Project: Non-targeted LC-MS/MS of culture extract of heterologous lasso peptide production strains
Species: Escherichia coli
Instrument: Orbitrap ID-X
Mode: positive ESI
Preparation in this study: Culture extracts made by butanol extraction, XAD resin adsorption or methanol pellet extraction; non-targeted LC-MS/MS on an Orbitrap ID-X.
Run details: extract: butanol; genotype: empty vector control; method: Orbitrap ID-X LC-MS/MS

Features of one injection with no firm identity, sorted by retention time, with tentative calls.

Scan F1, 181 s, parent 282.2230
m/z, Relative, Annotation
282.223, 100, C20H28N+ (precursor)
134.097, 97, C9H12N+
211.137, 10, 
57.070, 9, C4H9+
214.998, 5, 
145.834, 4, 
164.034, 4, 
Identity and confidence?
Tentatively N-phenyl-4-(2,4,4-trimethylpentan-2-yl)aniline, CC(C)(C)CC(C)(C)c1ccc(Nc2ccccc2)cc1 (C20H27N, [M+H]+). Likely class: Benzene and substituted derivatives.
Chance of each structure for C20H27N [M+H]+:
  N-phenyl-4-(2,4,4-trimethylpentan-2-yl)aniline, CC(C)(C)CC(C)(C)c1ccc(Nc2ccccc2)cc1: 55%
  DBDPA, CC(C)(C)c1ccc(Nc2ccc(C(C)(C)C)cc2)cc1: 10%
  4-(2-methylheptan-2-yl)-N-phenylaniline, CCCCCC(C)(C)c1ccc(Nc2ccccc2)cc1: 6%
  other: 29%

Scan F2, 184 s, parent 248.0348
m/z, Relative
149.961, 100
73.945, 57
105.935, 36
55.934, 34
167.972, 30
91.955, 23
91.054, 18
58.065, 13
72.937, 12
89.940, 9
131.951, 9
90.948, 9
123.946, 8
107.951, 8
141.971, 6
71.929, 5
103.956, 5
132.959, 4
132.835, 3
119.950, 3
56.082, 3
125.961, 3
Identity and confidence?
Likely inorganic or metal-containing ion.

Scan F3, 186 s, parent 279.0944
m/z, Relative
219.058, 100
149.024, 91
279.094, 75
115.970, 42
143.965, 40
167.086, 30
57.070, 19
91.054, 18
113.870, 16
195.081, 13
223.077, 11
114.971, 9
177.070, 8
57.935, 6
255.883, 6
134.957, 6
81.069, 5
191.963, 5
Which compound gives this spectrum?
Tentative composition C18H16OP+. A better scan would help confirm this. Some main peaks are unassigned, so the spectrum may be mixed.

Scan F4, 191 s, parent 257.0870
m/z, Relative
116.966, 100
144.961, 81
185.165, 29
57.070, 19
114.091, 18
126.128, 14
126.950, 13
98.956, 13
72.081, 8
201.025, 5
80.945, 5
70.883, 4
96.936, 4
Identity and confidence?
Low-mass fragments fit 72.081 C4H10N+, 57.070 C4H9+. No formula scored well. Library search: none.

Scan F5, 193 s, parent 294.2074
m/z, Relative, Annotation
91.054, 100, C7H7+
58.065, 26, C3H8N+
294.208, 16, C17H28NO3+ (precursor)
202.145, 16, C10H20NO3+ (loss of C7H8)
158.977, 3, 
140.967, 2, 
142.123, 2, 
184.133, 1, 
81.070, 1, 
Best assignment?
Tentative composition C17H28NO3+. Likely class: Benzene and substituted derivatives.

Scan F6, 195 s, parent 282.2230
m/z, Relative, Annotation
282.223, 100, C20H28N+ (precursor)
134.097, 98, C9H12N+
146.958, 27, 
118.963, 27, 
211.136, 11, C15H17N+•
57.070, 11, C4H9+
263.252, 6, 
116.967, 6, 
110.071, 5, 
106.065, 5, C7H8N+
210.130, 5, 
236.903, 5, 
What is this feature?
Tentatively DBDPA, CC(C)(C)c1ccc(Nc2ccc(C(C)(C)C)cc2)cc1 (C20H27N, [M+H]+). Likely class: Benzene and substituted derivatives.
Chance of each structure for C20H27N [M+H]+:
  DBDPA, CC(C)(C)c1ccc(Nc2ccc(C(C)(C)C)cc2)cc1: 57%
  other: 43%

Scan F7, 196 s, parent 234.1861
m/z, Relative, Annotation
91.054, 100, C7H7+
58.065, 23, C3H8N+
144.138, 17, C8H18NO+ (loss of C7H6)
92.058, 1, 
Annotation?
Tentatively Tebutam, CC(C)N(Cc1ccccc1)C(=O)C(C)(C)C (C15H23NO, [M+H]+). Likely class: Benzene and substituted derivatives.
Chance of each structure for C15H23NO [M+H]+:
  Tebutam, CC(C)N(Cc1ccccc1)C(=O)C(C)(C)C: 52%
  other: 48%

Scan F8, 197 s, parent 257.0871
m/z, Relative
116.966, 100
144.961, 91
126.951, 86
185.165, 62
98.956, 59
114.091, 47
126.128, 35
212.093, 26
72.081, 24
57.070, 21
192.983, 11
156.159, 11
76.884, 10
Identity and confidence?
Low-mass fragments fit 72.081 C4H10N+, 57.070 C4H9+. No formula scored well. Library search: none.

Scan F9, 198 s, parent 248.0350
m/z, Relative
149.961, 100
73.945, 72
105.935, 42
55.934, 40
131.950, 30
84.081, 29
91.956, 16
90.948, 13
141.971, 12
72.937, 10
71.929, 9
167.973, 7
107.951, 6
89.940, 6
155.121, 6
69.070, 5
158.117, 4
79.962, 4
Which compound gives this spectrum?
Likely inorganic or metal-containing ion.

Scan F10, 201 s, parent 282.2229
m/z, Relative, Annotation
282.223, 100, C20H28N+ (precursor)
134.097, 83, C9H12N+
211.136, 14, C15H17N+•
118.963, 9, 
146.958, 8, 
121.877, 5, 
116.965, 4, 
216.100, 4, 
80.037, 4, 
Best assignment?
Tentative composition C20H28N+.

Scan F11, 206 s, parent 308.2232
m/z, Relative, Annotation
91.055, 100, C7H7+
166.074, 83, 
308.226, 26, 
153.092, 14, C9H13O2+
216.162, 13, 
58.065, 13, C3H8N+
111.081, 8, C7H11O+
171.103, 8, 
167.058, 7, 
200.165, 6, C11H22NO2+
81.070, 5, C6H9+
155.108, 5, 
84.081, 4, C5H10N+
125.097, 4, C8H13O+
97.065, 4, 
79.055, 3, 
61.899, 3, 
Identity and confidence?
Tentative composition C18H30NO3+.

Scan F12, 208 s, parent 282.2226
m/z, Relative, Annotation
282.223, 100, C20H28N+ (precursor)
134.097, 95, C9H12N+
60.044, 12, 
223.060, 11, 
211.135, 9, 
57.070, 9, C4H9+ (piece *C(C)(C)C)
110.071, 8, 
69.899, 4, 
What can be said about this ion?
Likely DBDPA, CC(C)(C)c1ccc(Nc2ccc(C(C)(C)C)cc2)cc1 (C20H27N, [M+H]+). Likely class: Benzene and substituted derivatives.
Chance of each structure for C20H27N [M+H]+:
  DBDPA, CC(C)(C)c1ccc(Nc2ccc(C(C)(C)C)cc2)cc1: 82%
  other: 18%

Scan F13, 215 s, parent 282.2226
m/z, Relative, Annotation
282.223, 100, C20H28N+ (precursor)
132.081, 90, C9H10N+
134.097, 87, C9H12N+
211.136, 18, C15H17N+•
178.086, 14, 
57.070, 6, C4H9+
Which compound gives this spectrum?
Tentatively DBDPA, CC(C)(C)c1ccc(Nc2ccc(C(C)(C)C)cc2)cc1 (C20H27N, [M+H]+). Likely class: Benzene and substituted derivatives.
Chance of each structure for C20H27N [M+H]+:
  DBDPA, CC(C)(C)c1ccc(Nc2ccc(C(C)(C)C)cc2)cc1: 65%
  other: 35%

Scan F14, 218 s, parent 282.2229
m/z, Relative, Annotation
282.223, 100, C20H28N+ (precursor)
134.096, 84, C9H12N+
211.135, 12, C15H17N+•
57.070, 10, C4H9+
210.127, 7, C15H16N+ (loss of C5H12)
149.170, 6, 
157.047, 5, 
110.007, 5, 
Identity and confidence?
Tentatively N-phenyl-4-(2,4,4-trimethylpentan-2-yl)aniline, CC(C)(C)CC(C)(C)c1ccc(Nc2ccccc2)cc1 (C20H27N, [M+H]+). Likely class: Benzene and substituted derivatives.
Chance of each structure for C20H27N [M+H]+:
  N-phenyl-4-(2,4,4-trimethylpentan-2-yl)aniline, CC(C)(C)CC(C)(C)c1ccc(Nc2ccccc2)cc1: 55%
  DBDPA, CC(C)(C)c1ccc(Nc2ccc(C(C)(C)C)cc2)cc1: 10%
  4-(2-methylheptan-2-yl)-N-phenylaniline, CCCCCC(C)(C)c1ccc(Nc2ccccc2)cc1: 6%
  other: 29%

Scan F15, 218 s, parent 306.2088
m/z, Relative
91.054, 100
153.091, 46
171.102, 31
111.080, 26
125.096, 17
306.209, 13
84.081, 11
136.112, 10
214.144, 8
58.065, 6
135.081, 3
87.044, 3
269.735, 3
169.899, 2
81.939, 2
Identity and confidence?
Low-mass fragments fit 91.054 C7H7+, 84.081 C5H10N+, 58.065 C3H8N+. Commonly read as 91.054 (benzyl or tropylium), though other structures fit. No formula scored well. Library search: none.

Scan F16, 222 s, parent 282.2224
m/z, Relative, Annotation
282.223, 100, C20H28N+ (precursor)
134.097, 96, C9H12N+
86.096, 13, C5H12N+
211.136, 10, C15H17N+•
128.107, 9, 
57.070, 9, C4H9+ (piece *C(C)(C)C)
200.202, 6, 
58.011, 5, 
What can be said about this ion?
Likely DBDPA, CC(C)(C)c1ccc(Nc2ccc(C(C)(C)C)cc2)cc1 (C20H27N, [M+H]+). Likely class: Benzene and substituted derivatives.
Chance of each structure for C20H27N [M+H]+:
  DBDPA, CC(C)(C)c1ccc(Nc2ccc(C(C)(C)C)cc2)cc1: 82%
  other: 18%

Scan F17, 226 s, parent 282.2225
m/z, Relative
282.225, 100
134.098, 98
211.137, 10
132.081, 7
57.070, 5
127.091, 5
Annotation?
Low-mass fragments fit 132.081 C9H10N+, 57.070 C4H9+. No formula scored well. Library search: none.

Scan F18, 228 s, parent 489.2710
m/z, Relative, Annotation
70.065, 100, C4H8N+
136.076, 66, C8H10NO+
183.150, 62, C10H19N2O+
233.130, 50, 
211.145, 45, C11H19N2O2+
279.136, 29, C17H17N3O+•
116.071, 26, C5H10NO2+
261.125, 23, 
374.210, 18, C23H26N4O+•
86.096, 14, C5H12N+
489.275, 8, C25H37N4O6+ (precursor)
376.186, 8, C19H26N3O5+
98.060, 7, C5H8NO+
408.011, 4, 
Annotation?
[M+H]+ of C25H36N4O6; a weak lead is CC(C)CC(N)C(=O)N1CCCC1C(=O)NC(Cc1ccc(O)cc1)C(=O)N1CCCC1C(=O)O or something close to it. Likely class: Polypeptides.
Chance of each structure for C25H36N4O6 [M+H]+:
  CC(C)CC(N)C(=O)N1CCCC1C(=O)NC(Cc1ccc(O)cc1)C(=O)N1CCCC1C(=O)O: 67%
  CCC(C)C(N)C(=O)N1CCCC1C(=O)NC(Cc1ccc(O)cc1)C(=O)N1CCCC1C(=O)O (in silico): 4%
  other: 29%

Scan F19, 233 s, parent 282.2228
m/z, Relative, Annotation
282.223, 100, C20H28N+ (precursor)
134.097, 93, C9H12N+
86.096, 13, C5H12N+
148.037, 12, 
210.129, 9, 
57.070, 7, C4H9+
136.076, 6, 
211.135, 6, 
140.143, 6, C9H18N+
76.015, 5, 
87.072, 4, 
What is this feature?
Tentatively DBDPA, CC(C)(C)c1ccc(Nc2ccc(C(C)(C)C)cc2)cc1 (C20H27N, [M+H]+).
Chance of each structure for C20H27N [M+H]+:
  DBDPA, CC(C)(C)c1ccc(Nc2ccc(C(C)(C)C)cc2)cc1: 57%
  N-phenyl-4-(2,4,4-trimethylpentan-2-yl)aniline, CC(C)(C)CC(C)(C)c1ccc(Nc2ccccc2)cc1: 5%
  other: 38%

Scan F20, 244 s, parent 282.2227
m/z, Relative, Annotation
282.223, 100, C20H28N+ (precursor)
134.097, 92, C9H12N+
57.070, 10, C4H9+ (piece *C(C)(C)C)
211.137, 7, 
210.129, 6, 
Best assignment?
Likely DBDPA, CC(C)(C)c1ccc(Nc2ccc(C(C)(C)C)cc2)cc1 (C20H27N, [M+H]+). Likely class: Benzene and substituted derivatives.
Chance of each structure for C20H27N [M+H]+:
  DBDPA, CC(C)(C)c1ccc(Nc2ccc(C(C)(C)C)cc2)cc1: 83%
  other: 17%

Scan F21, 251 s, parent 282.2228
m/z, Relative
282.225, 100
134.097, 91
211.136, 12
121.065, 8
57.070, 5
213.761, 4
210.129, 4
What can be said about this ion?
Low-mass fragments fit 57.070 C4H9+. No formula scored well. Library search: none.

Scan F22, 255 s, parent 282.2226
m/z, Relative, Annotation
134.097, 100, C9H12N+
282.223, 85, C20H28N+ (precursor)
57.070, 10, C4H9+
211.136, 9, 
165.111, 5, 
207.089, 5, 
59.087, 5, 
84.879, 4, 
Identity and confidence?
Tentatively N-phenyl-4-(2,4,4-trimethylpentan-2-yl)aniline, CC(C)(C)CC(C)(C)c1ccc(Nc2ccccc2)cc1 (C20H27N, [M+H]+). Likely class: Benzene and substituted derivatives.
Chance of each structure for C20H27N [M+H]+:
  N-phenyl-4-(2,4,4-trimethylpentan-2-yl)aniline, CC(C)(C)CC(C)(C)c1ccc(Nc2ccccc2)cc1: 54%
  DBDPA, CC(C)(C)c1ccc(Nc2ccc(C(C)(C)C)cc2)cc1: 10%
  4-(2-methylheptan-2-yl)-N-phenylaniline, CCCCCC(C)(C)c1ccc(Nc2ccccc2)cc1: 6%
  other: 30%
